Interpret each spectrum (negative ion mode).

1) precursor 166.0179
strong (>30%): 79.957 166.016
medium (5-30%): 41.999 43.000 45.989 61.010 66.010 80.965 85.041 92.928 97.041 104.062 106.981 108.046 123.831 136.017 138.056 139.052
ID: Unknown. The spectrum may be mixed. RT 3.7 min. Collision energy 77.

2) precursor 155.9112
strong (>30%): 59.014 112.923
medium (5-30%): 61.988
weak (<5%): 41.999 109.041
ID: Reads as inorganic or metal-containing ion. A better scan would help confirm this. Estimated probability 0.78. RT 3.7 min. Collision energy 77.

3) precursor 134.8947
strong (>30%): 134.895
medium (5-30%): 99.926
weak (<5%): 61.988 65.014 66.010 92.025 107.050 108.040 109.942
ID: Not annotated. RT 3.7 min. Collision energy 77.

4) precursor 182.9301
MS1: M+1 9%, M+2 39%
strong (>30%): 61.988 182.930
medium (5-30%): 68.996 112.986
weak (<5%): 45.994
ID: Reads as inorganic or metal-containing ion. Estimated probability 0.80. RT 3.7 min. Collision energy 77.

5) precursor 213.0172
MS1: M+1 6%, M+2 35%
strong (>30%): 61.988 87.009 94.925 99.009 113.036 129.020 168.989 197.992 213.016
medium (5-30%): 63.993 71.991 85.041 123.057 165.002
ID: Ion formula C6H10ClO6-; adduct and structure open. A better scan would help confirm this. RT 3.7 min. Collision energy 77.

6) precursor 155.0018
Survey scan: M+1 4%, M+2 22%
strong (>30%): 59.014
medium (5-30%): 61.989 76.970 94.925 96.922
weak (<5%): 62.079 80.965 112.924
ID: Tentative composition C3H7O5S-. A better scan would help confirm this. Estimated probability 0.72. RT 3.7 min. Collision energy 77.
Fragment ions: m/z 80.965 HO3S-; m/z 76.970 CHO2S-; m/z 59.014 C2H3O2-

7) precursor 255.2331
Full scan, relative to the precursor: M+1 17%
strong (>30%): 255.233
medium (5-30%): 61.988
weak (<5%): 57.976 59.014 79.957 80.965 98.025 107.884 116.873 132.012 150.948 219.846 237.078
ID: Tentative composition C16H31O2-. RT 3.7 min. Collision energy 77.

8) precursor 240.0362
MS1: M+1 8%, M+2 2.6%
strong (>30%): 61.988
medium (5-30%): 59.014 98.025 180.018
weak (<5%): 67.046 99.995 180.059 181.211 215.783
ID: Tentative composition C6H10NO9-. Estimated probability 0.66. RT 3.7 min. Collision energy 77.
Fragment ions: m/z 98.025 C4H4NO2-; m/z 59.014 C2H3O2-

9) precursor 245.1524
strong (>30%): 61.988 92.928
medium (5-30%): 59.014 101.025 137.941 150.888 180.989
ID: Low-mass fragments fit 101.025 C4H5O3-, 59.014 C2H3O2-. RT 3.7 min. Collision energy 77.

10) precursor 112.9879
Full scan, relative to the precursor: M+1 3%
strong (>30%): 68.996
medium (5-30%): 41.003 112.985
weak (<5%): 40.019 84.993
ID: Ion C4HO4-, likely [M-H]- of C4H2O4; structure open. RT 3.7 min. Collision energy 77.

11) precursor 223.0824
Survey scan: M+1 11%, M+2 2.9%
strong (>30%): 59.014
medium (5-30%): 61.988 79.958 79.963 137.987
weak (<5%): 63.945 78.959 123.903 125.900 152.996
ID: Tentative composition C8H15O7-. Estimated probability 0.50. RT 3.8 min. Collision energy 77.
Fragment ions: m/z 59.014 C2H3O2-

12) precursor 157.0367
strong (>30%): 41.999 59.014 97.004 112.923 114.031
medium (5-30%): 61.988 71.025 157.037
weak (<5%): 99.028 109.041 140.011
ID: [M-H]- of C4H6N4O3, probably Allantoin, NC(=O)NC1N=C(O)N=C1O. Likely class: Azoles. Estimated probability 0.71. The spectrum may be mixed. RT 3.8 min. Collision energy 77.
Fragment ions: m/z 157.037 C4H5N4O3- (precursor); m/z 114.031 C3H4N3O2-; m/z 97.004 C3HN2O2-; m/z 71.025 C2H3N2O-; m/z 59.014 C2H3O2-; m/z 41.999 CNO- cyanate
Chance of each structure for C4H6N4O3 [M-H]-: Allantoin, NC(=O)NC1N=C(O)N=C1O, p=0.71; (5-hydroxy-2-oxo-1H-imidazol-3-yl)urea, NC(=O)Nn1cc(O)[nH]c1=O, p=0.08; (4-hydroxy-2-oxo-1H-imidazol-3-yl)urea, NC(=O)Nn1c(O)c[nH]c1=O, p=0.04; 6-amino-5-hydroxyimino-1,3-diazinane-2,4-dione, NC1NC(=O)NC(=O)C1=NO, p=0.03; not listed, p=0.14

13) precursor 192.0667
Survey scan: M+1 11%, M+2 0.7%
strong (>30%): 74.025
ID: [M-H]- of C10H11NO3, probably Phenylacetylglycine, O=C(O)CNC(=O)Cc1ccccc1. A better scan would help confirm this. Estimated probability 0.87. RT 3.8 min. Collision energy 77.
Fragment ions: m/z 74.025 C2H4NO2- glycinate
Chance of each structure for C10H11NO3 [M-H]-: Phenylacetylglycine, O=C(O)CNC(=O)Cc1ccccc1, p=0.87; not listed, p=0.13

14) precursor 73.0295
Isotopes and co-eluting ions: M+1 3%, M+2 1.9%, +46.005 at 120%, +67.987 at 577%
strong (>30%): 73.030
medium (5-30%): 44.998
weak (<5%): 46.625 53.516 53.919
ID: Ion formula C3H5O2-; adduct and structure open. Estimated probability 1.00. RT 3.8 min. Collision energy 77.
Fragment ions: m/z 73.030 C3H5O2- (precursor); m/z 44.998 CHO2-
Chance of each structure: propionate, CCC(=O)O as [M-H]-, p=0.10; Hydroxyacetone, CC(=O)CO as [M-H]-, p=0.05; Methyl acetate, COC(C)=O as [M-H]-, p=0.04; Glycerol, OCC(O)CO as [M-H-H2O]-, p=0.03; not listed, p=0.78

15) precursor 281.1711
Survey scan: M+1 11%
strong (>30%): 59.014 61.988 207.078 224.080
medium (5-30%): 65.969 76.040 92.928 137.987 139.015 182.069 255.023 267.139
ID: Low-mass fragments fit 59.014 C2H3O2-. RT 3.8 min. Collision energy 77.

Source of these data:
Organism or sample type: Mus musculus
Mass spectrometer: Thermo orbitrap exploris 240
Preparation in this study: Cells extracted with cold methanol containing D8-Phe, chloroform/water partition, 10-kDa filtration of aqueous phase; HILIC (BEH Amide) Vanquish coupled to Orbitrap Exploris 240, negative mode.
Genotype: control (empty vector)
Time: 6 h
Treatment: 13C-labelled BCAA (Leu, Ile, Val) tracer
Material: differentiated brown adipocytes
This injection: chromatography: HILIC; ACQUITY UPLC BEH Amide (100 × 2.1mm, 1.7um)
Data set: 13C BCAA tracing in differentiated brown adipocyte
